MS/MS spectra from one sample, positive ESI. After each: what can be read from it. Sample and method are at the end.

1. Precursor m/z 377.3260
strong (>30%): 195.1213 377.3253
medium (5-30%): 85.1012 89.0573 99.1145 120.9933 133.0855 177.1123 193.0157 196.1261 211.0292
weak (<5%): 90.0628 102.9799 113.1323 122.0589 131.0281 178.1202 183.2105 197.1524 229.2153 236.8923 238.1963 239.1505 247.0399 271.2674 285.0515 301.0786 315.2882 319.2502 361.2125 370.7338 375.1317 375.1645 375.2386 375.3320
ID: Likely formula C21H44O5 ([M+H]+, ion C21H45O5+). Class: Organooxygen compounds. Confidence 0.90. Retention 8.9 min.
Peaks:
- m/z 377.3253 C21H45O5+ precursor
- m/z 315.2882 C19H39O3+
- m/z 195.1213 C8H19O5+
- m/z 113.1323 C8H17+
- m/z 85.1012 C6H13+
Chance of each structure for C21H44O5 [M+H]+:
- 2-[2-[2-(2-tridecoxyethoxy)ethoxy]ethoxy]ethanol, CCCCCCCCCCCCCOCCOCCOCCOCCO 38%
- 1-[2-[2-[2-(2-pentoxyethoxy)ethoxy]ethoxy]ethoxy]octane, CCCCCCCCOCCOCCOCCOCCOCCCCC 6%
- 2-[2-[2-[2-(11-methyldodecoxy)ethoxy]ethoxy]ethoxy]ethanol, CC(C)CCCCCCCCCCOCCOCCOCCOCCO 4%
- not listed 52%

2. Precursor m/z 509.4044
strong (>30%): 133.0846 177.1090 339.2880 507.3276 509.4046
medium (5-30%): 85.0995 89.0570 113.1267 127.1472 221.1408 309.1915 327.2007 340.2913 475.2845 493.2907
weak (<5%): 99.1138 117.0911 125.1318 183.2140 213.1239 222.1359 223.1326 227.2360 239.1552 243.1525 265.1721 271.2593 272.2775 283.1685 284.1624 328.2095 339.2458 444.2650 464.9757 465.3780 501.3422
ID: By mass alone: 127.1472 C9H19+, 125.1318 C9H17+. Retention 9.0 min.

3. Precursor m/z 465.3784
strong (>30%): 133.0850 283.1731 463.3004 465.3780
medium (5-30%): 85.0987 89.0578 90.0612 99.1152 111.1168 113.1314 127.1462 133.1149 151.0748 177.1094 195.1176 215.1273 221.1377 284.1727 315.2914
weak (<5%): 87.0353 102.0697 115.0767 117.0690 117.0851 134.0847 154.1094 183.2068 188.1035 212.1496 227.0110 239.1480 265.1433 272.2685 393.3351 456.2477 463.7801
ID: By mass alone: 151.0748 C9H11O2+, 133.0850 C6H13O3+, 117.0690 C9H9+, 113.1314 C8H17+, 111.1168 C8H15+. Retention 8.9 min.

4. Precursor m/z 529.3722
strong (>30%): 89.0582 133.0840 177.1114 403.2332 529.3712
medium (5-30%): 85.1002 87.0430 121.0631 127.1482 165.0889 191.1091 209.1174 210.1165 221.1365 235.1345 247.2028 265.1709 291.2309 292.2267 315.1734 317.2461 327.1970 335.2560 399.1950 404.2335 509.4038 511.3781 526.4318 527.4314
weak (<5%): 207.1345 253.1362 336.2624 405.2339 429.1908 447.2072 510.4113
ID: Likely formula C29H52O8 ([M+H]+, ion C29H53O8+). A better scan would help confirm this. Confidence 0.72. Retention 8.9 min.
Peaks:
- m/z 529.3712 C29H53O8+ precursor
- m/z 335.2560 C21H35O3+
- m/z 291.2309 C19H31O2+
- m/z 165.0889 C10H13O2+
- m/z 127.1482 C9H19+
- m/z 121.0631 C8H9O+
- m/z 87.0430 C4H7O2+
- m/z 85.1002 C6H13+
Chance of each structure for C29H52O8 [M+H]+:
- CCCCCCCCCc1ccc(OCCOCCOCCOCCOCCOCCOCCO)cc1 23%
- CC(C)CCCCCCc1ccc(OCCOCCOCCOCCOCCOCCOCCO)cc1 5%
- CCCCCCCCCc1ccc(C(O)COCCOCCOCCOCCOCCOCCO)cc1 4%
- CCCCCCCCCc1ccccc1OCCOCCOCCOCCOCCOCCOCCO 3%
- CCCCCCC(C)(C)c1ccc(OCCOCCOCCOCCOCCOCCOCCO)cc1 3%
- not listed 62%

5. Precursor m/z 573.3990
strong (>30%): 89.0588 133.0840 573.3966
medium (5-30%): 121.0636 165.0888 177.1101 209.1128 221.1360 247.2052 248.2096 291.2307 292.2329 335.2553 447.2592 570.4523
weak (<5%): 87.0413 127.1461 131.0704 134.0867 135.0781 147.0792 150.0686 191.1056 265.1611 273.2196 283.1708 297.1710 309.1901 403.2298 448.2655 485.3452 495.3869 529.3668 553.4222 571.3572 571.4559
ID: Tentative composition C31H57O9+. Another ion of the same compound would help confirm this. Confidence 0.77. Retention 8.8 min.
Peaks:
- m/z 573.3966 C31H57O9+ precursor
- m/z 485.3452 C27H49O7+
- m/z 403.2298 C20H35O8+
- m/z 335.2553 C21H35O3+
- m/z 291.2307 C19H31O2+
- m/z 273.2196 C19H29O+
- m/z 191.1056 C12H15O2+
- m/z 147.0792 C10H11O+
- m/z 121.0636 C8H9O+

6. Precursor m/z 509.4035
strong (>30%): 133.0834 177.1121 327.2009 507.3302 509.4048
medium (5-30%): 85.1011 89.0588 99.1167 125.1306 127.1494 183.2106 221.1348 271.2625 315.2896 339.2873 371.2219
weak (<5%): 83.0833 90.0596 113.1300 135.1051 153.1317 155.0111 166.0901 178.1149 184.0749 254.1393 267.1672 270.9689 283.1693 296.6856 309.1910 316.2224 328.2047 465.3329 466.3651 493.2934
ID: By mass alone: 99.1167 C7H15+, 89.0588 C4H9O2+, 85.1011 C6H13+. Retention 9.0 min.

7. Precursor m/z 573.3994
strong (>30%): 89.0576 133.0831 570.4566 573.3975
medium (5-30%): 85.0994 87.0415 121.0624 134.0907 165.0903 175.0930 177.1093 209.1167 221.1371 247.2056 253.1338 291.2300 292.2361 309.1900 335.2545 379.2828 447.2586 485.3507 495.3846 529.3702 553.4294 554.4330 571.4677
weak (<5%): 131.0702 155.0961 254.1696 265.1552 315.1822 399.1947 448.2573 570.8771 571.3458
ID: Tentative composition C31H57O9+. Another ion of the same compound would help confirm this. Much of the strong signal is not assigned to this ion. Retention 8.9 min.

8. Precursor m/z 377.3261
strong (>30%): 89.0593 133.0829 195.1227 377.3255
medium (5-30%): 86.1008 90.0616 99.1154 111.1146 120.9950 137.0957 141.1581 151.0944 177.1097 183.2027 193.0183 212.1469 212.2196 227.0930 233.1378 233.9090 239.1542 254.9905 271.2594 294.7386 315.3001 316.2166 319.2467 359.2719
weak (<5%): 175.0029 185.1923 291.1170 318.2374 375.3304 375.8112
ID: The ion is C21H45O5+. A better scan would help confirm this. Retention 8.9 min.

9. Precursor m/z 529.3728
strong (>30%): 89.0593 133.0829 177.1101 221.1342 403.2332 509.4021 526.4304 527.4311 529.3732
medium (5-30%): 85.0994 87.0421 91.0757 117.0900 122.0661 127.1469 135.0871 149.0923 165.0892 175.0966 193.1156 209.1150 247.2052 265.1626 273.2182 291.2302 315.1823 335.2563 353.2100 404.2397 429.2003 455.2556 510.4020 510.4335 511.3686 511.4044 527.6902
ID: By mass alone: 127.1469 C9H19+, 117.0900 C6H13O2+, 89.0593 C4H9O2+. Retention 8.9 min.

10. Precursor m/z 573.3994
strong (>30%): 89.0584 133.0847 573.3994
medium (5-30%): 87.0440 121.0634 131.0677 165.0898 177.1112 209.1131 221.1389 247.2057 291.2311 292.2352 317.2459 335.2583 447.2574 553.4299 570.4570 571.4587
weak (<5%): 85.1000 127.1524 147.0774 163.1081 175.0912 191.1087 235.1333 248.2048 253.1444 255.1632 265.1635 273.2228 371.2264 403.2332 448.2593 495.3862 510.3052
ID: By mass alone: 133.0847 C6H13O3+, 89.0584 C4H9O2+, 87.0440 C4H7O2+, 85.1000 C6H13+. Retention 8.8 min.

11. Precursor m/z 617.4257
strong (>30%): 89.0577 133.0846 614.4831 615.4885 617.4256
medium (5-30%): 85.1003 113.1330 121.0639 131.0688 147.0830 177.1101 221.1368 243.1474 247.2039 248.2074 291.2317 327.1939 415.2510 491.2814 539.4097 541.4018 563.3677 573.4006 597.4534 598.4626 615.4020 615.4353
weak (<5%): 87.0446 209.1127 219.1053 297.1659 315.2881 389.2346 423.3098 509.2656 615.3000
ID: By mass alone: 121.0639 C8H9O+, 85.1003 C6H13+. Retention 8.9 min.

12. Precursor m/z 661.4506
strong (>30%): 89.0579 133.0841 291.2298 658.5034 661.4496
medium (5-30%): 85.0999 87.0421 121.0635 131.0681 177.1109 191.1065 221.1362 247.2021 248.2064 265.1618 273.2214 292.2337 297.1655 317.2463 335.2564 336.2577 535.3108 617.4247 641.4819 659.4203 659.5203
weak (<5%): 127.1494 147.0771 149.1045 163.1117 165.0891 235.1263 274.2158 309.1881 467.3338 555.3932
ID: Tentative composition C35H65O11+. Another ion of the same compound would help confirm this. Retention 8.8 min.

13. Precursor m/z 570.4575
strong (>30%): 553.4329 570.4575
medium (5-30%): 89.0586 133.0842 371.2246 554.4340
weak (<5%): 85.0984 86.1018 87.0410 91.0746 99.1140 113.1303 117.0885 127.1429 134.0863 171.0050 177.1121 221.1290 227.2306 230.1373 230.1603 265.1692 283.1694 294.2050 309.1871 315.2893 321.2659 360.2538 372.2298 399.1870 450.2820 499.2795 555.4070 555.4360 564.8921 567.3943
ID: By mass alone: 91.0746 C4H11O2+, 89.0586 C4H9O2+. Retention 9.0 min.

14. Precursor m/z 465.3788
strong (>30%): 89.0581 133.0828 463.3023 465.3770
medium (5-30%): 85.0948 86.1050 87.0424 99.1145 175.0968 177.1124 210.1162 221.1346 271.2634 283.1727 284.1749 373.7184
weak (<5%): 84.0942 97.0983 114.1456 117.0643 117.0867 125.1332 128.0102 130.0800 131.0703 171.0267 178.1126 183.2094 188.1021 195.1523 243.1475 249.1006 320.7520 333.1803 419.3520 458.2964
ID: Tentative composition C25H53O7+. A better scan would help confirm this. Much of the strong signal is not assigned to this ion. Retention 8.9 min.

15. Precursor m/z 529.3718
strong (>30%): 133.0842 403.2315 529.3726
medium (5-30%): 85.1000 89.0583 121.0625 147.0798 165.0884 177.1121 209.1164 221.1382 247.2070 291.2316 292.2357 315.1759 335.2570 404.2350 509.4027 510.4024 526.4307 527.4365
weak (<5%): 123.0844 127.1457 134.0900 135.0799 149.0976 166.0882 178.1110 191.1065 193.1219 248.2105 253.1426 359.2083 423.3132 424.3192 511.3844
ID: Tentative composition C29H53O8+. A better scan would help confirm this. Retention 8.8 min.

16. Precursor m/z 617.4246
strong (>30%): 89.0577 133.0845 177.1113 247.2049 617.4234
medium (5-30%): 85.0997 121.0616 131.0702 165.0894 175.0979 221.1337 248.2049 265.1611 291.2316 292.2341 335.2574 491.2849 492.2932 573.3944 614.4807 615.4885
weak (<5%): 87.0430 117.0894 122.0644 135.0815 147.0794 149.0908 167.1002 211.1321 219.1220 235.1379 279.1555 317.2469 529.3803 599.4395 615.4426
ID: The ion is C33H61O10+. A better scan would help confirm this. Retention 8.8 min.

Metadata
Source given for the study: Sediment community
MS platform: maXis
Study design: Standards and controls accompanying a study of the metabolome of Belizean sediment. The runs include pure compound standards, a resin blank and sediment extracts made with different solvents.
This injection: material: sediment extract; method: maXis
Data set: Standards and Controls Relating to Belizean Sediment Metabolome Analysis
Tags: Sediment metabolome
